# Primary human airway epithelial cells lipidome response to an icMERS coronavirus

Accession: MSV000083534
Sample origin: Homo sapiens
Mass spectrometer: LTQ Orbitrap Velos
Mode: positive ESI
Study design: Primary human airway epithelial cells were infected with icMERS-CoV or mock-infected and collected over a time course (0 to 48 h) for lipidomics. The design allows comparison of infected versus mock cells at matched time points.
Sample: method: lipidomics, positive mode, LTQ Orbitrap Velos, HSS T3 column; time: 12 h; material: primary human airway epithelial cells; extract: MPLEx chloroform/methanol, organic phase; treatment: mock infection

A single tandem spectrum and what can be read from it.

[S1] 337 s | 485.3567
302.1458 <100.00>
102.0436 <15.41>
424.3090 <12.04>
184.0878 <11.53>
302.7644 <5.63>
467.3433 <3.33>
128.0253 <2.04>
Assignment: [M+H]+ of C26H48N2O6; best candidate, uncertain: CC1(C)CC(OC(=O)CCC(=O)OC2CC(C)(C)N(CCO)C(C)(C)C2)CC(C)(C)N1CCO. A better scan would help confirm this. (p = 0.67).
Structure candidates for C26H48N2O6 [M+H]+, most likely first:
  67% CC1(C)CC(OC(=O)CCC(=O)OC2CC(C)(C)N(CCO)C(C)(C)C2)CC(C)(C)N1CCO
  4% CCON1C(C)(C)CC(OC(=O)CCC(=O)OC2CC(C)(C)N(OCC)C(C)(C)C2)CC1(C)C
  29% not listed
Annotated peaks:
  302.1458: C13H22N2O6+•
  184.0878: C13H12O+•
